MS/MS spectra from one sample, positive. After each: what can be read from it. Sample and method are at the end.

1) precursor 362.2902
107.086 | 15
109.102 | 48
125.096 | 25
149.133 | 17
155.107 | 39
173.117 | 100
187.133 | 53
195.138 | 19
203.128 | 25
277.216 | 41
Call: Likely formula C19H36O5 ([M+NH4]+, ion C19H40NO5+). Likely class: Fatty Acyls. Confidence 0.95. Elutes at 8.6 min.
Fragment ions: 107.086 = C8H11+; 109.102 = C8H13+; 125.096 = C8H13O+; 149.133 = C11H17+; 155.107 = C9H15O2+; 173.117 = C9H17O3+ loss of C10H23NO2; 187.133 = C10H19O3+ loss of C9H21NO2; 195.138 = C12H19O2+ loss of C7H21NO3; 203.128 = C10H19O4+ loss of C9H21NO; 277.216 = C18H29O2+ loss of CH11NO3

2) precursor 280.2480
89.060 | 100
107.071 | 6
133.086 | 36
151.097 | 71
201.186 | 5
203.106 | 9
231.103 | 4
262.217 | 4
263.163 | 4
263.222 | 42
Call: [M+NH4]+ of C14H30O4; a weak lead is 2-[2-(2-octoxyethoxy)ethoxy]ethanol, CCCCCCCCOCCOCCOCCO or something close to it. Confidence 0.52. Elutes at 9.2 min.
Fragment ions: 107.071 = C4H11O3+ loss of C10H23NO; 151.097 = C6H15O4+ loss of C8H19N; 201.186 = C12H25O2+ loss of C2H9NO2; 263.222 = C14H31O4+ loss of NH3
Candidates for C14H30O4 [M+NH4]+, with the chance of each: 43% 2-[2-(2-octoxyethoxy)ethoxy]ethanol, CCCCCCCCOCCOCCOCCO; 57% not listed

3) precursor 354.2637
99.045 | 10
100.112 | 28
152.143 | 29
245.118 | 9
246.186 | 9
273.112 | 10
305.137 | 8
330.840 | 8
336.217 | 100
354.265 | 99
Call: Tentative composition C20H36NO4+. Elutes at 9.1 min.

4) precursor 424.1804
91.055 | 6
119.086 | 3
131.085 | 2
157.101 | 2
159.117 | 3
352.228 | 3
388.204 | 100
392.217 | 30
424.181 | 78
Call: Neutral losses: HCl to 388.204. Small ions: 91.055 C7H7+. Elutes at 11.2 min.

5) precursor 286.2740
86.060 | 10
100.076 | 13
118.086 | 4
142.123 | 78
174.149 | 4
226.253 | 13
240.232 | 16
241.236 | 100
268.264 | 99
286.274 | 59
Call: Likely formula C17H35NO2 ([M+H]+, ion C17H36NO2+). Confidence 0.92. Elutes at 10.9 min.
Fragment ions: 86.060 = C4H8NO+; 100.076 = C5H10NO+ loss of C12H26O; 142.123 = C8H16NO+ loss of C9H20O; 174.149 = C9H20NO2+ loss of C8H16; 226.253 = C15H32N+ loss of C2H4O2; 240.232 = C15H30NO+ loss of C2H6O; 268.264 = C17H34NO+ loss of H2O; 286.274 = precursor
Candidates for C17H35NO2 [M+H]+, with the chance of each: 19% 15-hydroxy-N,N-dimethylpentadecanamide, CN(C)C(=O)CCCCCCCCCCCCCCO; 6% CCCCCCCCCCCCCNCCCC(=O)O; 75% not listed

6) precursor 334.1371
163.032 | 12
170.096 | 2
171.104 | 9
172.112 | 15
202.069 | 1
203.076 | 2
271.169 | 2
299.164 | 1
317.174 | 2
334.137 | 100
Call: Formula candidates: C20H20N3S+ (score 0.90, explains 65%). Under C20H20N3S+: peaks explained: 202.069 C12H12NS+, 172.112 C12H14N+, 170.096 C12H12N+, 163.032 C8H7N2S+. Elutes at 8.8 min.

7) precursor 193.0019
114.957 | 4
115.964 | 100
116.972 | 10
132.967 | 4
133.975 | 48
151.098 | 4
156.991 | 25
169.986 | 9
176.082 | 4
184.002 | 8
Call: Likely inorganic or metal-containing ion. Confidence 0.80. Elutes at 11.1 min.

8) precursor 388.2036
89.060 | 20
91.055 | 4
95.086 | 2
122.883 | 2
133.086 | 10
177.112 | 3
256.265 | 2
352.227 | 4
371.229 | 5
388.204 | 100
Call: Small ions: 95.086 C7H11+, 91.055 C7H7+, 89.060 C4H9O2+. Often a marker: 91.055 (benzyl or tropylium), 89.060 (polyethylene glycol unit); isomers are possible. Elutes at 11.3 min.

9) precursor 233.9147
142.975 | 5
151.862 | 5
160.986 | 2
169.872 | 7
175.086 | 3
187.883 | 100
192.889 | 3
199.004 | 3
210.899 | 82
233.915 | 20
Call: Likely inorganic or metal-containing ion. Confidence 0.80. Elutes at 11.2 min.

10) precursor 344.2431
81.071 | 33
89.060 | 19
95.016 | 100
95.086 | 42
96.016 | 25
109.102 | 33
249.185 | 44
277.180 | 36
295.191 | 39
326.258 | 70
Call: Likely formula C18H30O5 ([M+NH4]+, ion C18H34NO5+). Confidence 0.94. Elutes at 9.3 min.
Fragment ions: 81.071 = C6H9+; 95.086 = C7H11+; 109.102 = C8H13+; 249.185 = C16H25O2+ loss of C2H9NO3; 277.180 = C17H25O3+ loss of CH9NO2; 295.191 = C17H27O4+ loss of CH7NO

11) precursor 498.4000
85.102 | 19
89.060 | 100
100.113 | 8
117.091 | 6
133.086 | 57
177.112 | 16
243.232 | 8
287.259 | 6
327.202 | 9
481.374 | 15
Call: [M+NH4]+ of C25H52O8; a weak lead is CCCCCCCCCCCOCCOCCOCCOCCOCCOCCOCCO or something close to it. Likely class: Organooxygen compounds. Confidence 0.55. Elutes at 10.4 min.
Fragment ions: 85.102 = C6H13+; 89.060 = C4H9O2+; 117.091 = C6H13O2+; 133.086 = C6H13O3+; 177.112 = C8H17O4+; 243.232 = C15H31O2+; 327.202 = C14H31O8+ loss of C11H25N; 481.374 = C25H53O8+ loss of NH3
Candidates for C25H52O8 [M+NH4]+, with the chance of each: 55% CCCCCCCCCCCOCCOCCOCCOCCOCCOCCOCCO; 45% not listed

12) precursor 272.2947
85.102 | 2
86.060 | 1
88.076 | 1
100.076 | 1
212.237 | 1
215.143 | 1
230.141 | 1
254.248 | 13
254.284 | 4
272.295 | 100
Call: Tentative composition C17H38NO+. This spectrum alone may not be enough to confirm it. Elutes at 10.8 min.

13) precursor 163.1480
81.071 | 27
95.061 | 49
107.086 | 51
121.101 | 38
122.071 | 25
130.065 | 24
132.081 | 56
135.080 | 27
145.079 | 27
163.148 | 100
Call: Composition C12H19+; not identified further. Possibly formed in the source. Elutes at 8.7 min.

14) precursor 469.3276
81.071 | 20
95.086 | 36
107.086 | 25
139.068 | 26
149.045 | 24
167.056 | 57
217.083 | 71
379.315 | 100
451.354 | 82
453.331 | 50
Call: Small ions: 107.086 C8H11+, 95.086 C7H11+, 81.071 C6H9+. Elutes at 11.0 min.

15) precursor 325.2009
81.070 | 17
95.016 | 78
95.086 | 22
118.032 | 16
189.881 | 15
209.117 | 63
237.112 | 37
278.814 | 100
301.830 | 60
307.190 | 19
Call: Tentative composition C18H29O5+. Elutes at 9.6 min.

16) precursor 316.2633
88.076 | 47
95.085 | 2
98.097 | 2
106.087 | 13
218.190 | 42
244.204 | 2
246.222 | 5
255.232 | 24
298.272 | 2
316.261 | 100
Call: Small ions: 106.087 C4H12NO2+, 88.076 C4H10NO+. Elutes at 10.8 min.

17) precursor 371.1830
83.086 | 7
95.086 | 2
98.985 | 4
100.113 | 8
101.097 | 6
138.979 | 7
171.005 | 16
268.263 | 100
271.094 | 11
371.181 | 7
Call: Likely formula C15H31O8P ([M+H]+, ion C15H32O8P+). Much of the strong signal is not assigned to this ion. Elutes at 9.4 min.

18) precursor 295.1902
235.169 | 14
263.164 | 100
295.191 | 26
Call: Likely formula C17H26O4 ([M+H]+, ion C17H27O4+). Confidence 0.89. Elutes at 9.6 min.
Fragment ions: 235.169 = C15H23O2+ loss of C2H4O2; 263.164 = C16H23O3+ loss of CH4O; 295.191 = precursor

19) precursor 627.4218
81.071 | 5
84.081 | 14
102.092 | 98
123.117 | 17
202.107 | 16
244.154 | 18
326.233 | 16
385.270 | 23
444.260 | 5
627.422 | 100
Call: Small ions: 123.117 C9H15+, 102.092 C5H12NO+, 84.081 C5H10N+, 81.071 C6H9+. Formula candidates: C33H59N2O9+ (score 0.44, explains 90%). Elutes at 10.5 min.

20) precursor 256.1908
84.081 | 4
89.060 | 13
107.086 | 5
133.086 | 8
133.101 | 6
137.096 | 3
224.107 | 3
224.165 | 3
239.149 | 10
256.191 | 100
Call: Tentative composition C14H26NO3+. Confidence 0.68. Elutes at 8.8 min.
Fragment ions: 84.081 = C5H10N+ loss of C9H16O3; 107.086 = C8H11+ loss of C6H15NO3; 133.101 = C10H13+ loss of C4H13NO3; 137.096 = C9H13O+ loss of C5H13NO2; 224.165 = C13H22NO2+ loss of CH4O; 256.191 = precursor

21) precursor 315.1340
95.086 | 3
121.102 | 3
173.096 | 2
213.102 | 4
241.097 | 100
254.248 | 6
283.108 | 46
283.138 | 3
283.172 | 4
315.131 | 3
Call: Likely formula C17H18N2O4 ([M+H]+, ion C17H19N2O4+). Confidence 0.88. Elutes at 8.8 min.
Fragment ions: 241.097 = C14H13N2O2+ loss of C3H6O2; 283.108 = C16H15N2O3+ loss of CH4O; 315.131 = precursor

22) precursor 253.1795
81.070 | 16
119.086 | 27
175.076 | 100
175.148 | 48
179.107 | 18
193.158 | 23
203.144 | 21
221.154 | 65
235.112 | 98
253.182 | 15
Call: Composition C15H25O3+; not identified further. Confidence 1.00. Elutes at 9.6 min.
Fragment ions: 81.070 = C6H9+ loss of C9H16O3; 119.086 = C9H11+ loss of C6H14O3; 175.148 = C13H19+ loss of C2H6O3; 179.107 = C11H15O2+ loss of C4H10O; 193.158 = C13H21O+ loss of C2H4O2; 203.144 = C14H19O+ loss of CH6O2; 221.154 = C14H21O2+ loss of CH4O; 253.182 = precursor

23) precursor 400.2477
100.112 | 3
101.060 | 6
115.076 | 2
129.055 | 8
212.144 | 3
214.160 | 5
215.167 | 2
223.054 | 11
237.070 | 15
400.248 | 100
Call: Small ions: 129.055 C6H9O3+, 115.076 C6H11O2+, 101.060 C5H9O2+, 100.112 C6H14N+. Elutes at 9.1 min.

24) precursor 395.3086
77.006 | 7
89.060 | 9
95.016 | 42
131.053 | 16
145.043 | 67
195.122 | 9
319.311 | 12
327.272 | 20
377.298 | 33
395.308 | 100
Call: Neutral losses: H2O to 377.298. Small ions: 89.060 C4H9O2+. Elutes at 10.9 min.

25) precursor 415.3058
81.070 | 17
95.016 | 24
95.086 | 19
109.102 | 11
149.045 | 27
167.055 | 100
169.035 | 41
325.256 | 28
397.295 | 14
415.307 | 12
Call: Neutral losses: H2O to 397.295. Small ions: 149.045 C5H9O5+, 109.102 C8H13+, 95.086 C7H11+, 81.070 C6H9+. Elutes at 11.0 min.

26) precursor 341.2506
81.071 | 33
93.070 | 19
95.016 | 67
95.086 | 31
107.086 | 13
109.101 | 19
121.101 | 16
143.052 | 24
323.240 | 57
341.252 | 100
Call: Neutral losses: H2O to 323.240. Formula candidates: C20H37O2S+ (score 0.78, explains 85%). Under C20H37O2S+: fragments: 323.240 C20H35OS+, 143.052 C7H11OS+, 121.101 C9H13+, 109.101 C8H13+, 107.086 C8H11+, 95.086 C7H11+, 95.016 C2H7O2S+, 93.070 C7H9+, 81.071 C6H9+. Elutes at 9.6 min.

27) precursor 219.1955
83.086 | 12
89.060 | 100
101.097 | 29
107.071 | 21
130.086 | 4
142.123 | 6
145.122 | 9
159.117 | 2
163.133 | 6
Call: Likely 1-[2-(2-butoxyethoxy)ethoxy]butane, CCCCOCCOCCOCCCC (C12H26O3, [M+H]+). Confidence 0.71. Elutes at 9.7 min.
Fragment ions: 83.086 = C6H11+ loss of C6H16O3; 101.097 = C6H13O+ (piece *CCOCCCC); 107.071 = C4H11O3+ loss of C8H16; 145.122 = C8H17O2+ (piece *CCOCCOCCCC); 163.133 = C8H19O3+ (piece *OCCOCCOCCCC)
Candidates for C12H26O3 [M+H]+, with the chance of each: 71% 1-[2-(2-butoxyethoxy)ethoxy]butane, CCCCOCCOCCOCCCC; 29% not listed

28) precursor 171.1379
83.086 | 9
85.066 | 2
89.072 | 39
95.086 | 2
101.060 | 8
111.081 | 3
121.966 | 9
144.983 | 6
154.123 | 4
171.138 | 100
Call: Likely formula C10H18O2 ([M+H]+, ion C10H19O2+). Elutes at 8.2 min.

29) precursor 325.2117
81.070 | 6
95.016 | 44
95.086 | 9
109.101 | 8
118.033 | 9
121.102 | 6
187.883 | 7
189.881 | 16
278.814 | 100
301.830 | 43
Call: Small ions: 121.102 C9H13+, 109.101 C8H13+, 95.086 C7H11+, 81.070 C6H9+. Elutes at 9.4 min.

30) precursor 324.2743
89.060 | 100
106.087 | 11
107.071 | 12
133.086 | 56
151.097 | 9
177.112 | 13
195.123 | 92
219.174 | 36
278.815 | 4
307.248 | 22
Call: Likely CCCCCCCCOCCOCCOCCOCCO (C16H34O5, [M+NH4]+). Likely class: Organooxygen compounds. Confidence 0.71. Elutes at 9.2 min.
Fragment ions: 89.060 = C4H9O2+ (piece *CCOCCO); 107.071 = C4H11O3+ (piece *OCCOCCO); 133.086 = C6H13O3+ (piece *CCOCCOCCO); 151.097 = C6H15O4+ (piece *OCCOCCOCCO); 177.112 = C8H17O4+ (piece *CCOCCOCCOCCO); 195.123 = C8H19O5+ (piece *OCCOCCOCCOCCO); 307.248 = C16H35O5+ loss of NH3
Candidates for C16H34O5 [M+NH4]+, with the chance of each: 71% CCCCCCCCOCCOCCOCCOCCO; 29% not listed

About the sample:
MS platform: Q Exactive
Run type: pooled QC
Method: basic mobile phase
Title: 2D-DOM I
Repository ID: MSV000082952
